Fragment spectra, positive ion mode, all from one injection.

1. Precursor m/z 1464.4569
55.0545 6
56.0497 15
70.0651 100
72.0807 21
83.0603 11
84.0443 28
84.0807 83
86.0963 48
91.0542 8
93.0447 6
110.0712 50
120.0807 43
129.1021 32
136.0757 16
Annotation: Low-mass fragments fit 136.0757 C8H10NO+, 129.1021 C6H13N2O+, 120.0807 C8H10N+, 110.0712 C5H8N3+, 93.0447 C5H5N2+, 91.0542 C7H7+, 86.0963 C5H12N+, 84.0807 C5H10N+, 84.0443 C4H6NO+, 83.0603 C4H7N2+, 72.0807 C4H10N+, 70.0651 C4H8N+, 56.0497 C3H6N+, 55.0545 C4H7+. No confident formula. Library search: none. Observed at 5.5 min.

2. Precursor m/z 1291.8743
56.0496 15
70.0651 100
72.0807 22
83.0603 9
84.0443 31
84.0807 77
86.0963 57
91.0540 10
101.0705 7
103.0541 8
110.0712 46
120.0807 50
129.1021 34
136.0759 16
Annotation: Low-mass fragments fit 136.0759 C8H10NO+, 129.1021 C6H13N2O+, 120.0807 C8H10N+, 110.0712 C5H8N3+, 103.0541 C8H7+, 101.0705 C4H9N2O+, 91.0540 C7H7+, 86.0963 C5H12N+, 84.0807 C5H10N+, 84.0443 C4H6NO+, 83.0603 C4H7N2+, 72.0807 C4H10N+, 70.0651 C4H8N+, 56.0496 C3H6N+. No confident formula. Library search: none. Observed at 5.5 min.

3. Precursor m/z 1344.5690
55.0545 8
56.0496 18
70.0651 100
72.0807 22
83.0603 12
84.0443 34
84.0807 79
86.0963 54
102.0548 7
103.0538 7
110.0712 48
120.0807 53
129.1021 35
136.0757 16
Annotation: Low-mass fragments fit 136.0757 C8H10NO+, 129.1021 C6H13N2O+, 120.0807 C8H10N+, 110.0712 C5H8N3+, 103.0538 C8H7+, 102.0548 C4H8NO2+, 86.0963 C5H12N+, 84.0807 C5H10N+, 84.0443 C4H6NO+, 83.0603 C4H7N2+, 72.0807 C4H10N+, 70.0651 C4H8N+, 56.0496 C3H6N+, 55.0545 C4H7+. No confident formula. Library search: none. Observed at 5.5 min.

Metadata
Sample origin: Mus musculus
MS platform: Q Exactive
Sample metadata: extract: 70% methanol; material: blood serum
Study: BAAT knockout mouse metabolome
